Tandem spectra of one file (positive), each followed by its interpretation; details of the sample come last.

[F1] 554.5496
55.053 | 123 C4H7+; 57.069 | 999 C4H9+; 59.066 | 45; 67.055 | 96 C5H7+; 69.070 | 135 C5H9+; 70.064 | 491; 71.085 | 370 C5H11+; 72.066 | 45; 72.088 | 53; 73.027 | 58 C3H5O2+; 81.069 | 78 C6H9+; 85.101 | 148 C6H13+; 88.075 | 309; 95.085 | 133 C7H11+; 102.090 | 102; 105.066 | 51; 106.082 | 45; 308.772 | 40
Best ion formula, uncertain: C35H72NO3+. RT 3.1 min.

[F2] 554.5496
55.053 | 153 C4H7+; 57.069 | 999 C4H9+; 58.071 | 67; 67.054 | 44 C5H7+; 69.068 | 76 C5H9+; 70.065 | 461; 71.085 | 343 C5H11+; 73.027 | 45 C3H5O2+; 85.100 | 84 C6H13+; 88.075 | 727; 89.079 | 47; 95.084 | 67 C7H11+; 103.094 | 46; 140.142 | 40
Best ion formula, uncertain: C35H72NO3+. RT 3.0 min.

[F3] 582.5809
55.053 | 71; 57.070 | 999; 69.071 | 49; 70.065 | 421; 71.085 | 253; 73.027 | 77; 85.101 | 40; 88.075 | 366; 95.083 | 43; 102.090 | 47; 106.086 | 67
Ranked ion formulas (unconfirmed): C37H76NO3+ (score 0.80, explains 79%). If right, neutral C37H75NO3, [M+H]+. Under C37H76NO3+: main product ions: 106.086 C4H12NO2+, 102.090 C5H12NO+, 88.075 C4H10NO+, 85.101 C6H13+, 73.027 C3H5O2+, 71.085 C5H11+, 70.065 C4H8N+, 69.071 C5H9+, 57.070 C4H9+, 55.053 C4H7+. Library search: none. RT 3.0 min.

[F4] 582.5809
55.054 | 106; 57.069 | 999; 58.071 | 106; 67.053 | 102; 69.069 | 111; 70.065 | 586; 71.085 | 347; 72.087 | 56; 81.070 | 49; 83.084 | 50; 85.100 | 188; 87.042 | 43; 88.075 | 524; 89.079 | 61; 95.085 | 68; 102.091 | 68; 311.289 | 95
Ranked ion formulas (unconfirmed): C37H76NO3+ (score 0.78, explains 83%). If right, neutral C37H75NO3, [M+H]+. Under C37H76NO3+: assigned ions: 102.091 C5H12NO+, 95.085 C7H11+, 88.075 C4H10NO+, 87.042 C4H7O2+, 85.100 C6H13+, 83.084 C6H11+, 81.070 C6H9+, 71.085 C5H11+, 70.065 C4H8N+, 69.069 C5H9+, 67.053 C5H7+, 57.069 C4H9+, 55.054 C4H7+. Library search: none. RT 3.0 min.

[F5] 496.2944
55.051 | 128; 57.069 | 999 C4H9+; 67.052 | 54; 70.065 | 73 C4H8N+; 71.084 | 122 C5H11+; 73.027 | 130; 81.069 | 91 C6H9+; 88.073 | 250; 119.992 | 63; 120.081 | 70 C8H10N+; 291.245 | 79
Best ion formula, uncertain: C28H44NNaO3P+. Another ion of the same compound would help confirm this. RT 3.0 min.

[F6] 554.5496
55.054 | 93 C4H7+; 57.070 | 999 C4H9+; 67.055 | 136 C5H7+; 69.069 | 107 C5H9+; 70.065 | 254; 71.085 | 284 C5H11+; 73.027 | 45 C3H5O2+; 83.085 | 51 C6H11+; 85.099 | 59 C6H13+; 88.075 | 273; 95.083 | 43; 102.088 | 108; 106.084 | 88; 109.102 | 46 C8H13+; 142.061 | 45
Best ion formula, uncertain: C35H72NO3+. RT 3.0 min.

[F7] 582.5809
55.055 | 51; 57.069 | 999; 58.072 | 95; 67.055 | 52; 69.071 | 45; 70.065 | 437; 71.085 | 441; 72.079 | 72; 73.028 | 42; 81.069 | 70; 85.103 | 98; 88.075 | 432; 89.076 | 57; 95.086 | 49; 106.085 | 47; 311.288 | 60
Ranked ion formulas (unconfirmed): C37H76NO3+ (score 0.80, explains 75%). If right, neutral C37H75NO3, [M+H]+. Under C37H76NO3+: assigned ions: 106.085 C4H12NO2+, 95.086 C7H11+, 88.075 C4H10NO+, 81.069 C6H9+, 73.028 C3H5O2+, 72.079 C4H10N+, 71.085 C5H11+, 70.065 C4H8N+, 69.071 C5H9+, 67.055 C5H7+, 57.069 C4H9+, 55.055 C4H7+. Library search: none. RT 3.0 min.

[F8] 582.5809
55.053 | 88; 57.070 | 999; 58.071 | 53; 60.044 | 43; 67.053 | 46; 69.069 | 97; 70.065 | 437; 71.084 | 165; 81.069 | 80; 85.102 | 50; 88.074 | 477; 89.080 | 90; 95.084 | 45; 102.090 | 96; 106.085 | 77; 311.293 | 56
Ranked ion formulas (unconfirmed): C37H76NO3+ (score 0.77, explains 84%). If right, neutral C37H75NO3, [M+H]+. Under C37H76NO3+: assigned ions: 311.293 C20H39O2+, 106.085 C4H12NO2+, 102.090 C5H12NO+, 95.084 C7H11+, 88.074 C4H10NO+, 85.102 C6H13+, 81.069 C6H9+, 71.084 C5H11+, 70.065 C4H8N+, 69.069 C5H9+, 67.053 C5H7+, 60.044 C2H6NO+, 57.070 C4H9+, 55.053 C4H7+. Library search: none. RT 3.0 min.

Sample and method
Source: Antarctic bacteria
Instrument: Agilent QTOF
Medium: ISP4
Study: Genomic and metabolomic analysis of Antarctic bacteria revealed culture and elicitation conditions for the production of antimicrobial compounds
MassIVE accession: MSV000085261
